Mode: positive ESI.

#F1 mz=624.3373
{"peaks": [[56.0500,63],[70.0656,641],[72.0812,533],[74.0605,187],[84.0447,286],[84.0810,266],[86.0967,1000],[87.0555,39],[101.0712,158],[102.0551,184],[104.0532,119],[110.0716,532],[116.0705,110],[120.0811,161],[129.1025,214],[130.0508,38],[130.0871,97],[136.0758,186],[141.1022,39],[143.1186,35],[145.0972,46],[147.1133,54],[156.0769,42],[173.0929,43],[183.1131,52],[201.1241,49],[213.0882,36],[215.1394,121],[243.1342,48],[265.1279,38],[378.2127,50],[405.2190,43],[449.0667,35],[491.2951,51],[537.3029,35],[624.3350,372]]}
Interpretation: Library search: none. No confident formula. Low-mass fragments fit 136.0758 C8H10NO+, 129.1025 C6H13N2O+, 86.0967 C5H12N+, 84.0810 C5H10N+, 84.0447 C4H6NO+, 74.0605 C3H8NO+, 72.0812 C4H10N+, 70.0656 C4H8N+. Commonly read as 136.0758 (tyrosine immonium), 86.0967 (leucine or isoleucine immonium), 84.0810 (lysine or pipecolate immonium), though other structures fit. It comes off at 2.6 min.

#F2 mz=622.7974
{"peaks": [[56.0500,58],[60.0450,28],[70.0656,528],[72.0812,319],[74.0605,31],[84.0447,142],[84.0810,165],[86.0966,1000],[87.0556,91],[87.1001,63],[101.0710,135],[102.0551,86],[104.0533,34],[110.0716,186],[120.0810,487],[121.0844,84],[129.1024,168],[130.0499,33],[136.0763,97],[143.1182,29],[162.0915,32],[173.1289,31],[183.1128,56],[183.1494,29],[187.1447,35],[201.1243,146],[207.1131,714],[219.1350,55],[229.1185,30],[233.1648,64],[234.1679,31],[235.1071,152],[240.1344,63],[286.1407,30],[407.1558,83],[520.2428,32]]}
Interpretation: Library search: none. No confident formula. Low-mass fragments fit 129.1024 C6H13N2O+, 120.0810 C8H10N+, 110.0716 C5H8N3+, 86.0966 C5H12N+, 84.0810 C5H10N+, 84.0447 C4H6NO+, 72.0812 C4H10N+, 70.0656 C4H8N+. Commonly read as 120.0810 (phenylalanine immonium), 110.0716 (histidine immonium), 86.0966 (leucine or isoleucine immonium), though other structures fit. It comes off at 2.7 min.

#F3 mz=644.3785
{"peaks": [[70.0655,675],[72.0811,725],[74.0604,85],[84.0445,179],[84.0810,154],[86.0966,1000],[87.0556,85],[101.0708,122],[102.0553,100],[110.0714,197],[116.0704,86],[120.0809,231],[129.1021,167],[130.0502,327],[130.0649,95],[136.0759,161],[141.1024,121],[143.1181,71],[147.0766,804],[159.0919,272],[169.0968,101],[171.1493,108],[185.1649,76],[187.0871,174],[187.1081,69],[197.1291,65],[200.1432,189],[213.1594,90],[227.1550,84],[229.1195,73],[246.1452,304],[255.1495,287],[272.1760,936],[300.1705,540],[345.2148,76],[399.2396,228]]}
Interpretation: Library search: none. No confident formula. Low-mass fragments fit 159.0919 C10H11N2+, 147.0766 C5H11N2O3+, 130.0502 C5H8NO3+, 120.0809 C8H10N+, 110.0714 C5H8N3+, 86.0966 C5H12N+, 72.0811 C4H10N+, 70.0655 C4H8N+. Commonly read as 159.0919 (tryptophan immonium), 120.0809 (phenylalanine immonium), 110.0714 (histidine immonium), though other structures fit. It comes off at 3.2 min.

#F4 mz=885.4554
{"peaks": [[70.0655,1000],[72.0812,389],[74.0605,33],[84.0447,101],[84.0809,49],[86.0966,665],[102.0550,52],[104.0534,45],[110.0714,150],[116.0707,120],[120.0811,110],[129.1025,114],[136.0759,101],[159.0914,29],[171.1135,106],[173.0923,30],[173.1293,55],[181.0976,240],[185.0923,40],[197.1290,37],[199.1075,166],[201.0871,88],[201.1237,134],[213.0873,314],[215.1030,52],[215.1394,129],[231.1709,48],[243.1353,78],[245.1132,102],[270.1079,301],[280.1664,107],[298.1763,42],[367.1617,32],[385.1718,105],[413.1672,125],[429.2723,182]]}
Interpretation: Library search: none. No confident formula. Low-mass fragments fit 129.1025 C6H13N2O+, 120.0811 C8H10N+, 116.0707 C5H10NO2+, 110.0714 C5H8N3+, 86.0966 C5H12N+, 84.0447 C4H6NO+, 72.0812 C4H10N+, 70.0655 C4H8N+. Commonly read as 110.0714 (histidine immonium), 86.0966 (leucine or isoleucine immonium), 70.0655 (proline immonium), though other structures fit. It comes off at 3.3 min.

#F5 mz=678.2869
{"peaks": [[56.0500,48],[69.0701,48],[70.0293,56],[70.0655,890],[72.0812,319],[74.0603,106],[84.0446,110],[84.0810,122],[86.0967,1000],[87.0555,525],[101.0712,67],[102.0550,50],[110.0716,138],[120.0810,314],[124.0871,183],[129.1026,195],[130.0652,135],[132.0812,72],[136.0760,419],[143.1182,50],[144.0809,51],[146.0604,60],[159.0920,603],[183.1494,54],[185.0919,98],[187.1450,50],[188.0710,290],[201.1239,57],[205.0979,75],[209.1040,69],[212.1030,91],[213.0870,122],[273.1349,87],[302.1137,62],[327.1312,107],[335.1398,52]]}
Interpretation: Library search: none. Candidate ion formulas, none certain: C32H44N3O13+ 0.13. Low-mass fragments fit 159.0920 C10H11N2+, 136.0760 C8H10NO+, 129.1026 C6H13N2O+, 120.0810 C8H10N+, 87.0555 C3H7N2O+, 86.0967 C5H12N+, 72.0812 C4H10N+, 70.0655 C4H8N+. Commonly read as 159.0920 (tryptophan immonium), 136.0760 (tyrosine immonium), 120.0810 (phenylalanine immonium), though other structures fit. It comes off at 3.4 min.

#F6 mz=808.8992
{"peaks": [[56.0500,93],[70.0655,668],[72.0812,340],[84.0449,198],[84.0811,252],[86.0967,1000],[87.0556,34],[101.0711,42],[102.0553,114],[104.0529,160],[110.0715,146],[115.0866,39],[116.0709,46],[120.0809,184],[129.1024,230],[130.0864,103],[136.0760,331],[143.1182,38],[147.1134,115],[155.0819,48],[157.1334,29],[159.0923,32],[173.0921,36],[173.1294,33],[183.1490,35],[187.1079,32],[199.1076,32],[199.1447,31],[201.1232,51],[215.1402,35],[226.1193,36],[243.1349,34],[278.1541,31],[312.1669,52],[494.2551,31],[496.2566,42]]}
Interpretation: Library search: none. No confident formula. Low-mass fragments fit 136.0760 C8H10NO+, 129.1024 C6H13N2O+, 120.0809 C8H10N+, 86.0967 C5H12N+, 84.0811 C5H10N+, 84.0449 C4H6NO+, 72.0812 C4H10N+, 70.0655 C4H8N+. Commonly read as 136.0760 (tyrosine immonium), 120.0809 (phenylalanine immonium), 86.0967 (leucine or isoleucine immonium), though other structures fit. It comes off at 3.5 min.

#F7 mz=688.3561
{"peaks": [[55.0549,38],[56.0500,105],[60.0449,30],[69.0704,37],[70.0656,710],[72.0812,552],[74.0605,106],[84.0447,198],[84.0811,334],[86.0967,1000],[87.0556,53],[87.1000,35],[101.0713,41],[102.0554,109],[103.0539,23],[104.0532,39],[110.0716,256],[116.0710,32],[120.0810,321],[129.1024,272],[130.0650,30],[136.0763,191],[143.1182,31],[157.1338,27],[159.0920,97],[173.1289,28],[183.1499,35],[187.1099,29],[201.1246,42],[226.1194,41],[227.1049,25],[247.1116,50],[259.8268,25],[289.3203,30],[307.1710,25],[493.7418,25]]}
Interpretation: Tentative composition C32H51N5NaO10+. Another ion of the same compound would help confirm this. It comes off at 3.9 min.

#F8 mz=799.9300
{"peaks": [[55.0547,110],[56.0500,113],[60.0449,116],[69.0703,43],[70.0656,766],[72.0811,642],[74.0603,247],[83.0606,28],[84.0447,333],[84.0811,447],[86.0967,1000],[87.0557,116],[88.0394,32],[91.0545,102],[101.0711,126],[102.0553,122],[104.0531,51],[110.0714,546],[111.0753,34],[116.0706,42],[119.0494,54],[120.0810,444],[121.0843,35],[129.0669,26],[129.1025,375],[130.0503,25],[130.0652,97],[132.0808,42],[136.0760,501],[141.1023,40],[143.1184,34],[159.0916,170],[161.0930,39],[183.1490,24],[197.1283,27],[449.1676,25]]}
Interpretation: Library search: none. No confident formula. Low-mass fragments fit 136.0760 C8H10NO+, 129.1025 C6H13N2O+, 120.0810 C8H10N+, 110.0714 C5H8N3+, 86.0967 C5H12N+, 84.0811 C5H10N+, 72.0811 C4H10N+, 70.0656 C4H8N+. Commonly read as 136.0760 (tyrosine immonium), 120.0810 (phenylalanine immonium), 110.0714 (histidine immonium), though other structures fit. It comes off at 4.2 min.

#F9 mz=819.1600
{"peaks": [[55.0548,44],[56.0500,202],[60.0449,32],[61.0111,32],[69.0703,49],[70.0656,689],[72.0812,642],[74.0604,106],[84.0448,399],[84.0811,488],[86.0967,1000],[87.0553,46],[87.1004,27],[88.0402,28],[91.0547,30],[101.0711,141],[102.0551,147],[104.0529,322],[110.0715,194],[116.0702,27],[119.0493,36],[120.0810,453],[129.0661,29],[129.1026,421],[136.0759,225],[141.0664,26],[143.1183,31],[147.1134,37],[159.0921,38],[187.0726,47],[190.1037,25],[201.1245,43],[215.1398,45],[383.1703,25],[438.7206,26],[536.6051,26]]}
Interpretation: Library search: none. No confident formula. Low-mass fragments fit 136.0759 C8H10NO+, 129.1026 C6H13N2O+, 120.0810 C8H10N+, 86.0967 C5H12N+, 84.0811 C5H10N+, 84.0448 C4H6NO+, 72.0812 C4H10N+, 70.0656 C4H8N+. Commonly read as 136.0759 (tyrosine immonium), 120.0810 (phenylalanine immonium), 86.0967 (leucine or isoleucine immonium), though other structures fit. It comes off at 4.2 min.

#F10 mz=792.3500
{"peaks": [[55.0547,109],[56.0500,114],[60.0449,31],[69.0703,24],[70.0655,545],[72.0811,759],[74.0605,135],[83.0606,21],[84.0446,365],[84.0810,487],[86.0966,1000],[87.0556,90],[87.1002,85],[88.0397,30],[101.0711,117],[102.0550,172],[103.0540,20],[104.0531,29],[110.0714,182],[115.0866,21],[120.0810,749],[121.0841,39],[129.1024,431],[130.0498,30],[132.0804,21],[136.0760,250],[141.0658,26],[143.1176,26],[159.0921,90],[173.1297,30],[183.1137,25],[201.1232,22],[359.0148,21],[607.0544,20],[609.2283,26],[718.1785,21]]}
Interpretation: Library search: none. No confident formula. Low-mass fragments fit 136.0760 C8H10NO+, 129.1024 C6H13N2O+, 120.0810 C8H10N+, 86.0966 C5H12N+, 84.0810 C5H10N+, 84.0446 C4H6NO+, 72.0811 C4H10N+, 70.0655 C4H8N+. Commonly read as 136.0760 (tyrosine immonium), 120.0810 (phenylalanine immonium), 86.0966 (leucine or isoleucine immonium), though other structures fit. It comes off at 4.3 min.

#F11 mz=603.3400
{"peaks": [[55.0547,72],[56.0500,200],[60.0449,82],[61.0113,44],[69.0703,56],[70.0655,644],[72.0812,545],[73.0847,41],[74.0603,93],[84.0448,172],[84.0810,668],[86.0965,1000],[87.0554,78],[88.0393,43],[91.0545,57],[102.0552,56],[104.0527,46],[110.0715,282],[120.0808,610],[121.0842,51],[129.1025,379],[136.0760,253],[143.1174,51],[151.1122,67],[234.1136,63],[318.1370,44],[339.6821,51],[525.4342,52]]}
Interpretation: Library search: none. No confident formula. Low-mass fragments fit 136.0760 C8H10NO+, 129.1025 C6H13N2O+, 120.0808 C8H10N+, 110.0715 C5H8N3+, 86.0965 C5H12N+, 84.0810 C5H10N+, 72.0812 C4H10N+, 70.0655 C4H8N+. Commonly read as 136.0760 (tyrosine immonium), 120.0808 (phenylalanine immonium), 110.0715 (histidine immonium), though other structures fit. It comes off at 4.3 min.

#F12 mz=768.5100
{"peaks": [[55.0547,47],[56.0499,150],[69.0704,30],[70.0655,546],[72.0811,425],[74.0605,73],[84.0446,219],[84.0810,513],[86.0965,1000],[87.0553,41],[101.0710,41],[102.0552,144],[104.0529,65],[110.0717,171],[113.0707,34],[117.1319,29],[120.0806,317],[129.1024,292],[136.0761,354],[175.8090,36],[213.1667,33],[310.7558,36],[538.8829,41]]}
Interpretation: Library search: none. No confident formula. Low-mass fragments fit 136.0761 C8H10NO+, 129.1024 C6H13N2O+, 120.0806 C8H10N+, 86.0965 C5H12N+, 84.0810 C5H10N+, 84.0446 C4H6NO+, 72.0811 C4H10N+, 70.0655 C4H8N+. Commonly read as 136.0761 (tyrosine immonium), 120.0806 (phenylalanine immonium), 86.0965 (leucine or isoleucine immonium), though other structures fit. It comes off at 5.4 min.

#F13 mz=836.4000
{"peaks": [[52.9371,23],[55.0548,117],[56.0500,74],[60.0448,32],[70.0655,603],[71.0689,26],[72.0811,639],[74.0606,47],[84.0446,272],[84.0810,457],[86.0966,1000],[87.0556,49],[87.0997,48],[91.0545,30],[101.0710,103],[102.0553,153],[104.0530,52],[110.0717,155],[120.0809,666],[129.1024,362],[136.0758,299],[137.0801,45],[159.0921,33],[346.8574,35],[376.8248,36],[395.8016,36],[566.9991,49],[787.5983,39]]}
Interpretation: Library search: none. No confident formula. Low-mass fragments fit 136.0758 C8H10NO+, 129.1024 C6H13N2O+, 120.0809 C8H10N+, 86.0966 C5H12N+, 84.0810 C5H10N+, 84.0446 C4H6NO+, 72.0811 C4H10N+, 70.0655 C4H8N+. Commonly read as 136.0758 (tyrosine immonium), 120.0809 (phenylalanine immonium), 86.0966 (leucine or isoleucine immonium), though other structures fit. It comes off at 5.5 min.

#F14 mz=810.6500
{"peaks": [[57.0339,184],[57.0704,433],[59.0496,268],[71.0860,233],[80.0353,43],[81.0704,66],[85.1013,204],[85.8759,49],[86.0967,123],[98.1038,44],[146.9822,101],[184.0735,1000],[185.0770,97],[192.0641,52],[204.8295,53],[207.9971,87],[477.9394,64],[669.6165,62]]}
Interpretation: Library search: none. No confident formula. Low-mass fragments fit 86.0967 C5H12N+, 85.1013 C6H13+, 81.0704 C6H9+, 71.0860 C5H11+, 59.0496 C3H7O+, 57.0704 C4H9+, 57.0339 C3H5O+. It comes off at 8.7 min.

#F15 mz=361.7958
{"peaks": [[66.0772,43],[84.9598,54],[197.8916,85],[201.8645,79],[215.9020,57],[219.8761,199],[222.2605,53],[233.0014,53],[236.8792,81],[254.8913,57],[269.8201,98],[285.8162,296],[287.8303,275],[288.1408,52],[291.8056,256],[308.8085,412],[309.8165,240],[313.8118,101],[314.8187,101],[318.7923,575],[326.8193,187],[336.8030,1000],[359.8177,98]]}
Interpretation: Reads as inorganic or metal-containing ion. It comes off at 12.2 min.

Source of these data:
Sample origin: Mus musculus
Instrument: Q Exactive
Run details: material: colon; method: reverse phase C18, positive ESI, Q Exactive; extract: methanol-water (1:1)
Dataset: ABX 3D Mouse Plates 1-16
Accession: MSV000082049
